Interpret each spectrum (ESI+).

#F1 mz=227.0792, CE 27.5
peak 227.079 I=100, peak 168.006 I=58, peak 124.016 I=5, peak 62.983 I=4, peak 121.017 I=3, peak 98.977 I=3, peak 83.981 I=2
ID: Neutral losses: C3H9N to 168.006. Ranked ion formulas (unconfirmed): C6H16N2O5P+ 0.35.

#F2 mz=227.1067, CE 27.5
peak 227.107 I=100 C15H15O2+ precursor, peak 184.100 I=7, peak 212.083 I=6 C14H12O2+•, peak 211.075 I=5 C14H11O2+, peak 199.111 I=4 C14H15O+, peak 171.116 I=2, peak 181.101 I=1 C14H13+, peak 157.101 I=1 C12H13+, peak 225.091 I=1, peak 194.072 I=1, peak 169.064 I=1 C12H9O+, peak 171.080 I=1 C12H11O+, peak 209.096 I=1 C15H13O+, peak 143.085 I=1 C11H11+
ID: Ion formula C15H15O2+; adduct and structure open. (p = 1.00).
Structure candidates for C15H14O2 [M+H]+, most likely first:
- CC1=COc2c(C)cc(O)c3c(C)ccc1c23: 0.09
- 3,4,5-trimethyl-5H-benzo[f][1]benzofuran-8-one, Cc1coc2cc3c(c(C)c12)C(C)C=CC3=O: 0.07
- 2,2-dimethyl-8-methylidenepyrano[3,2-g]chromene, C=C1C=Cc2cc3c(cc2O1)OC(C)(C)C=C3: 0.07
- other: 0.77

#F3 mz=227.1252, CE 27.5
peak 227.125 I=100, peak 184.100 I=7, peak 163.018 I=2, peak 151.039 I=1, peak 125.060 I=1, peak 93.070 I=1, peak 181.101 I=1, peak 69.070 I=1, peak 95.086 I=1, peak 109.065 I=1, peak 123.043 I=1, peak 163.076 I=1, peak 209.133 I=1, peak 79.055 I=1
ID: Small ions: 69.070 C5H9+.

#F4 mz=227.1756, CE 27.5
peak 140.107 I=100 C8H14NO+, peak 128.107 I=75 C7H14NO+, peak 138.091 I=63 C8H12NO+, peak 227.175 I=42 C12H23N2O2+ precursor, peak 157.134 I=27 C8H17N2O+, peak 84.081 I=22 C5H10N+, peak 71.050 I=14 C4H7O+, peak 110.060 I=10 C6H8NO+, peak 98.976 I=9, peak 56.050 I=8 C3H6N+, peak 110.097 I=6 C7H12N+, peak 158.082 I=4, peak 112.076 I=4, peak 86.060 I=3
ID: Likely formula C12H22N2O2 ([M+H]+, ion C12H23N2O2+). (p = 0.89).

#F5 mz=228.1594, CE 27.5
peak 111.044 I=100 C6H7O2+, peak 118.123 I=79 C6H16NO+, peak 83.050 I=60 C5H7O+, peak 83.086 I=26 C6H11+, peak 55.055 I=17 C4H7+, peak 210.149 I=15 C12H20NO2+, peak 228.160 I=11 C12H22NO3+ precursor, peak 100.112 I=7 C6H14N+, peak 69.034 I=7 C4H5O+, peak 110.060 I=4 C6H8NO+, peak 85.065 I=2, peak 185.104 I=2, peak 128.071 I=1, peak 53.004 I=1
ID: Likely formula C12H21NO3 ([M+H]+, ion C12H22NO3+). (p = 0.86).

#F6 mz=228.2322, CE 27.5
peak 228.232 I=100 C14H30NO+ precursor, peak 88.076 I=6 C4H10NO+, peak 102.092 I=5 C5H12NO+, peak 57.071 I=4 C4H9+, peak 116.107 I=3 C6H14NO+, peak 71.086 I=1 C5H11+, peak 185.103 I=1, peak 95.086 I=1 C7H11+, peak 130.122 I=1 C7H16NO+, peak 113.066 I=1, peak 161.095 I=1
ID: Likely Tetradecanamide, CCCCCCCCCCCCCC(N)=O or a close isomer (C14H29NO, [M+H]+). Class: Fatty Acyls. (p = 0.89).
Structure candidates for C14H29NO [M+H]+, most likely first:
- Tetradecanamide, CCCCCCCCCCCCCC(N)=O: 0.89
- other: 0.11

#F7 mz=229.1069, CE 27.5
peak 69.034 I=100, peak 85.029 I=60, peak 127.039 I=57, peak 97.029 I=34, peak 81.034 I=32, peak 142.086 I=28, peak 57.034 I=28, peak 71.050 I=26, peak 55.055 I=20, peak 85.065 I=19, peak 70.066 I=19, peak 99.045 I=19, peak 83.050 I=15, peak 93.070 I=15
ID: Neutral losses: C6H10O4 to 83.050. Small ions: 127.039 C6H7O3+, 99.045 C5H7O2+, 97.029 C5H5O2+, 93.070 C7H9+, 85.065 C5H9O+.

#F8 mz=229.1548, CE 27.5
peak 229.155 I=100 C11H21N2O3+ precursor, peak 142.086 I=21 C7H12NO2+, peak 70.066 I=14 C4H8N+ pyrrolinium (proline/pyrrolidine immonium), peak 60.082 I=5 C3H10N+ protonated trimethylamine, peak 124.076 I=3 C7H10NO+, peak 58.066 I=2 C3H8N+, peak 114.055 I=2 C5H8NO2+, peak 170.081 I=1
ID: [M]+ of C11H21N2O3, probably Tmap, CC(C(=O)N1CCCC1C(=O)[O-])[N+](C)(C)C. Class: Carboxylic acids and derivatives. (p = 0.71).
Structure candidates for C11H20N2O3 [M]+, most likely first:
- Tmap, CC(C(=O)N1CCCC1C(=O)[O-])[N+](C)(C)C: 0.71
- other: 0.29

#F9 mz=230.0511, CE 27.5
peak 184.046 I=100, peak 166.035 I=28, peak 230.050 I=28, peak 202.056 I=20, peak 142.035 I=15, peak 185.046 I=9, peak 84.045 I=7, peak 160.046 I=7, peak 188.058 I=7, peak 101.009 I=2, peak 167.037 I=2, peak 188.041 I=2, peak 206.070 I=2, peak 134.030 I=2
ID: Neutral losses: CO to 202.056, CH2O2 to 184.046, CH2O2 + H2O to 166.035.

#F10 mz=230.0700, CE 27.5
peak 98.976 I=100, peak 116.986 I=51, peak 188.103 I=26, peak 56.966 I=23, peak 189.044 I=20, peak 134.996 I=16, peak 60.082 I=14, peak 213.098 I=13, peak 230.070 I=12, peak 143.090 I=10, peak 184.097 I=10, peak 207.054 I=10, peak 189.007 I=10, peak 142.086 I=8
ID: Likely calcium adduct ion: CaC8H16NO4+. (p = 0.50).

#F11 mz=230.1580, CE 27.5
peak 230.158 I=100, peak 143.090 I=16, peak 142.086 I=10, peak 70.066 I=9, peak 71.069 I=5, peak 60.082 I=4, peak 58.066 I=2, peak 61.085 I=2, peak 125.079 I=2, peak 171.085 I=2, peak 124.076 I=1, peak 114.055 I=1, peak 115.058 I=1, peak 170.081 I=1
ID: Unassigned.

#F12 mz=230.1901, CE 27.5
peak 230.190 I=100 C16H24N+ precursor, peak 187.135 I=2 C13H17N+•, peak 214.159 I=2 C15H20N+, peak 215.166 I=1 C15H21N+•
ID: Likely formula C16H23N ([M+H]+, ion C16H24N+). (p = 0.86).

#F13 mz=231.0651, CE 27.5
peak 153.018 I=100 C7H5O4+, peak 231.065 I=34 C13H11O4+ precursor, peak 105.034 I=30 C7H5O+, peak 213.054 I=2, peak 185.060 I=1
ID: [M+H]+ of C13H10O4; best candidate, uncertain: Phlorobenzophenone, O=C(c1ccccc1)c1c(O)cc(O)cc1O. (p = 0.52).
Structure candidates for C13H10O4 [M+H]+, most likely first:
- Phlorobenzophenone, O=C(c1ccccc1)c1c(O)cc(O)cc1O: 0.52
- 3-benzoyl-4-hydroxy-6-methylpyran-2-one, Cc1cc(O)c(C(=O)c2ccccc2)c(=O)o1: 0.06
- other: 0.42

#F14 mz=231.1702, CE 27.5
peak 86.097 I=100 C5H12N+, peak 72.082 I=34 C4H10N+, peak 231.170 I=7 C11H23N2O3+ precursor, peak 118.086 I=3, peak 55.055 I=3, peak 185.165 I=3, peak 153.019 I=2, peak 132.102 I=1, peak 163.039 I=1
ID: [M+H]+ of C11H22N2O3; a weak lead is H-Ile-Val-OH, CCC(C)C(N)C(=O)NC(C(=O)O)C(C)C or something close to it. Class: Carboxylic acids and derivatives. (p = 0.52).
Structure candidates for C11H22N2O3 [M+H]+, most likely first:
- H-Ile-Val-OH, CCC(C)C(N)C(=O)NC(C(=O)O)C(C)C: 0.52
- Leucylvaline, CC(C)CC(N)C(=O)NC(C(=O)O)C(C)C: 0.06
- other: 0.42

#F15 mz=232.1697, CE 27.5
peak 232.169 I=100 C15H22NO+ precursor, peak 108.045 I=25 C6H6NO+, peak 123.117 I=18 C9H15+, peak 124.076 I=14 C7H10NO+, peak 135.117 I=11 C10H15+, peak 176.107 I=11 C11H14NO+, peak 109.102 I=10 C8H13+, peak 107.086 I=8 C8H11+, peak 96.045 I=8 C5H6NO+, peak 138.091 I=7 C8H12NO+, peak 95.086 I=7 C7H11+, peak 80.050 I=6 C5H6N+, peak 189.164 I=6 C14H21+, peak 93.071 I=6 C7H9+
ID: Likely formula C15H21NO ([M+H]+, ion C15H22NO+). (p = 0.84).
Structure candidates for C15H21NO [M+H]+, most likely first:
- C=C1CCCC2(C)CC3NC(=O)C(C)=C3CC12: 0.07
- CC(C=CC1=C(C)CCCC1(C)C)=CN=C=O (in silico): 0.06
- other: 0.87

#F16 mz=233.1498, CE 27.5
peak 74.061 I=100 C3H8NO+, peak 86.097 I=22 C5H12N+, peak 132.102 I=21 C6H14NO2+, peak 187.144 I=11 C9H19N2O2+, peak 233.150 I=11 C10H21N2O4+ precursor, peak 56.050 I=11 C3H6N+, peak 215.139 I=4 C10H19N2O3+, peak 84.045 I=4, peak 58.066 I=4, peak 169.134 I=2, peak 101.071 I=2, peak 57.034 I=2
ID: Likely formula C10H20N2O4 ([M+H]+, ion C10H21N2O4+). Class: Carboxylic acids and derivatives. (p = 0.99).
Structure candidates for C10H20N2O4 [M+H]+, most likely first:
- Threonylleucine, CC(C)CC(NC(=O)C(N)C(C)O)C(=O)O: 0.30
- Thr-Ile, CCC(C)C(NC(=O)C(N)C(C)O)C(=O)O: 0.10
- other: 0.60

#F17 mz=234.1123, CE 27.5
peak 72.045 I=100 C3H6NO+, peak 192.102 I=14 C11H14NO2+, peak 134.096 I=7 C9H12N+, peak 74.061 I=1, peak 119.049 I=1
ID: Likely formula C13H15NO3 ([M+H]+, ion C13H16NO3+). (p = 0.71).

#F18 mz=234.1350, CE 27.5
peak 99.081 I=100 C6H11O+, peak 234.136 I=41 C11H16N5O+ precursor, peak 69.071 I=11 C5H9+, peak 107.050 I=6 C7H7O+, peak 67.055 I=5 C5H7+, peak 202.109 I=5 C10H12N5+, peak 136.062 I=4 C5H6N5+, peak 174.077 I=2, peak 71.050 I=2, peak 128.071 I=2
ID: Likely formula C11H15N5O ([M+H]+, ion C11H16N5O+). (p = 0.84).
Structure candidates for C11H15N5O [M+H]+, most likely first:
- 5-(6-aminopurin-9-yl)-3-methylpentan-2-one, CC(=O)C(C)CCn1cnc2c(N)ncnc21: 0.27
- other: 0.73

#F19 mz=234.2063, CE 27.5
peak 234.206 I=100 C12H28NO3+ precursor, peak 186.185 I=72 C11H24NO+, peak 74.061 I=12 C3H8NO+, peak 88.076 I=10 C4H10NO+, peak 122.081 I=9 C4H12NO3+, peak 56.050 I=8 C3H6N+, peak 71.086 I=6 C5H11+, peak 58.066 I=6 C3H8N+, peak 118.086 I=6 C5H12NO2+, peak 57.071 I=5 C4H9+, peak 216.196 I=2, peak 68.050 I=1, peak 104.071 I=1
ID: [M+H]+ of C12H27NO3; best candidate, uncertain: N,N-bis(2-hydroxyethyl)octan-1-amine oxide, CCCCCCCC[N+]([O-])(CCO)CCO. (p = 0.53).
Structure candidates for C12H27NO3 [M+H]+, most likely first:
- N,N-bis(2-hydroxyethyl)octan-1-amine oxide, CCCCCCCC[N+]([O-])(CCO)CCO: 0.53
- CCCCC(CC)C[N+]([O-])(CCO)CCO (in silico): 0.03
- other: 0.44

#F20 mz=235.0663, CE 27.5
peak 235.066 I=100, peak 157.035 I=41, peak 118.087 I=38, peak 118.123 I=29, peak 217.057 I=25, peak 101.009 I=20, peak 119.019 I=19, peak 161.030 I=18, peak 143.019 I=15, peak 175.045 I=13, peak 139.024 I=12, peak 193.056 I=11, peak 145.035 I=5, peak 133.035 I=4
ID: Neutral losses: C2H2O to 193.056, C2H4O2 to 175.045.

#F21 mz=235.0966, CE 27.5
peak 217.086 I=100 C13H13O3+, peak 235.096 I=99 C13H15O4+ precursor, peak 157.065 I=70 C11H9O+, peak 205.086 I=67 C12H13O3+, peak 175.075 I=66 C11H11O2+, peak 189.091 I=61 C12H13O2+, peak 137.060 I=41 C8H9O2+, peak 129.070 I=30 C10H9+, peak 174.068 I=24 C11H10O2+•, peak 202.063 I=24 C12H10O3+•, peak 181.050 I=20 C9H9O4+, peak 190.062 I=19 C11H10O3+•, peak 185.060 I=17 C12H9O2+, peak 145.065 I=16 C10H9O+
ID: Tentative composition C13H15O4+. This spectrum alone may not be enough to confirm it. (p = 0.74).

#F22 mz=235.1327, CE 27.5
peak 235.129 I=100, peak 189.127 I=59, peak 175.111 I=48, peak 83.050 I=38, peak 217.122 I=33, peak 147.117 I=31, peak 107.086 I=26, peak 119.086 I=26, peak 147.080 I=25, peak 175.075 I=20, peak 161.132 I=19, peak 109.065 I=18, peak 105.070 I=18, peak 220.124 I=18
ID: Neutral losses: H2O to 217.122, CH2O2 to 189.127, C2H4O2 to 175.111, C2H2O3 to 161.132. Small ions: 147.117 C11H15+, 147.080 C10H11O+, 119.086 C9H11+, 109.065 C7H9O+, 107.086 C8H11+, 105.070 C8H9+.

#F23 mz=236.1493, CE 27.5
peak 236.149 I=100 C10H22NO5+ precursor, peak 58.066 I=9 C3H8N+, peak 60.082 I=5 C3H10N+ protonated trimethylamine, peak 87.045 I=5 C4H7O2+, peak 59.074 I=4, peak 57.034 I=4 C3H5O+, peak 81.034 I=3 C5H5O+, peak 75.045 I=3 C3H7O2+, peak 109.029 I=2 C6H5O2+, peak 131.070 I=2 C6H11O3+, peak 85.029 I=2 C4H5O2+, peak 218.072 I=2, peak 71.050 I=1 C4H7O+, peak 105.055 I=1 C4H9O3+ (piece *COCC(O)CO)
ID: [M+H]+ of C10H21NO5, probably C[N+](C)(C)C(CCOCC(O)CO)C(=O)[O-]. Class: Carboxylic acids and derivatives. (p = 0.74).
Structure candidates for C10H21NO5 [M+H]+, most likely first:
- C[N+](C)(C)C(CCOCC(O)CO)C(=O)[O-]: 0.74
- other: 0.26

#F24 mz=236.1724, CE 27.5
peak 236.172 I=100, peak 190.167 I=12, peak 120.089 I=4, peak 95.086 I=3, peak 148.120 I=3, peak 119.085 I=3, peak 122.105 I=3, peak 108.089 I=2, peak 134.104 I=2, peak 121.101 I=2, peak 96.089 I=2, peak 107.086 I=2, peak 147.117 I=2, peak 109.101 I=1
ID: Neutral losses: CH2O2 to 190.167. Small ions: 109.101 C8H13+, 95.086 C7H11+.

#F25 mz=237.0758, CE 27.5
peak 237.076 I=100 C12H13O5+ precursor, peak 222.052 I=17 C11H10O5+•, peak 195.117 I=1, peak 209.132 I=1, peak 181.101 I=1, peak 205.050 I=1 C11H9O4+, peak 222.103 I=1, peak 194.109 I=1, peak 119.086 I=1
ID: Likely formula C12H12O5 ([M+H]+, ion C12H13O5+). (p = 0.88).
Structure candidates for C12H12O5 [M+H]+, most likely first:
- COc1c(O)c(C)c2oc(C)cc(=O)c2c1O: 0.12
- Stellatin, COc1cc2oc(C)cc(=O)c2c(O)c1OC: 0.05
- 4,5-dihydroxy-7-methoxy-3,6-dimethylchromen-2-one, COc1cc2oc(=O)c(C)c(O)c2c(O)c1C: 0.04
- other: 0.79

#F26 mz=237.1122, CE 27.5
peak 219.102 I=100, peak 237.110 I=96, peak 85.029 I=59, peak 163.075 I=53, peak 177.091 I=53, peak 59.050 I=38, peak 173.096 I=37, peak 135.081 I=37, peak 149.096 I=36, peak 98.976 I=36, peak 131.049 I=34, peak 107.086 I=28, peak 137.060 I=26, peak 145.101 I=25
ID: Neutral losses: H2O to 219.102, C2H4O2 to 177.091, CH2O2 + H2O to 173.096. Small ions: 149.096 C10H13O+, 145.101 C11H13+, 137.060 C8H9O2+, 135.081 C9H11O+, 107.086 C8H11+.

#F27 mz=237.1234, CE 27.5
peak 98.024 I=100 C4H4NO2+, peak 105.070 I=99 C8H9+, peak 116.034 I=87 C4H6NO3+ (piece *C(=O)NCCC(=O)O), peak 131.049 I=43 C9H7O+, peak 106.066 I=31 C7H8N+ (piece *C(N)c1ccccc1), peak 178.086 I=25 C10H12NO2+, peak 70.030 I=23 C3H4NO+, peak 220.097 I=11 C12H14NO3+, peak 237.125 I=6 C12H17N2O3+ precursor, peak 74.024 I=5 C2H4NO2+, peak 118.066 I=5 C8H8N+, peak 114.055 I=4, peak 98.976 I=4, peak 143.002 I=4
ID: [M+H]+ of C12H16N2O3, probably 3-[(3-amino-3-phenylpropanoyl)amino]propanoic acid, NC(CC(=O)NCCC(=O)O)c1ccccc1. Class: Carboxylic acids and derivatives. (p = 0.81).
Structure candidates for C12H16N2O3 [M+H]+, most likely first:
- 3-[(3-amino-3-phenylpropanoyl)amino]propanoic acid, NC(CC(=O)NCCC(=O)O)c1ccccc1: 0.81
- other: 0.19

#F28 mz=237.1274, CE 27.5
peak 237.128 I=100 C17H17O+ precursor, peak 163.075 I=23, peak 222.104 I=16 C16H14O+•, peak 131.049 I=15 C9H7O+, peak 181.101 I=15 C14H13+, peak 209.132 I=13 C16H17+, peak 219.117 I=10 C17H15+, peak 179.085 I=8 C14H11+, peak 194.109 I=8 C15H14+•, peak 204.093 I=7 C16H12+•, peak 167.085 I=7 C13H11+, peak 195.117 I=6 C15H15+, peak 193.101 I=4 C15H13+, peak 103.055 I=4 C8H7+
ID: Ion formula C17H17O+; adduct and structure open. (p = 1.00).

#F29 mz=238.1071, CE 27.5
peak 91.055 I=100 C7H7+, peak 74.061 I=75 C3H8NO+, peak 119.049 I=39 C8H7O+, peak 182.081 I=23 C9H12NO3+, peak 57.034 I=19 C3H5O+, peak 147.044 I=18 C9H7O2+, peak 136.076 I=17 C8H10NO+, peak 118.066 I=11 C8H8N+, peak 106.066 I=9 C7H8N+, peak 155.974 I=8, peak 192.102 I=7 C11H14NO2+, peak 132.958 I=4, peak 238.109 I=3 C12H16NO4+ precursor, peak 223.110 I=2
ID: Likely formula C12H15NO4 ([M+H]+, ion C12H16NO4+). (p = 0.85).
Structure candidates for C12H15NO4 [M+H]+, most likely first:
- 2-hydroxy-3-phenyl-3-(propanoylamino)propanoic acid, CCC(=O)NC(c1ccccc1)C(O)C(=O)O: 0.24
- other: 0.76

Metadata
Species named by the depositors: Taxus wallichiana var. chinensis
MS platform: Q Exactive
Title: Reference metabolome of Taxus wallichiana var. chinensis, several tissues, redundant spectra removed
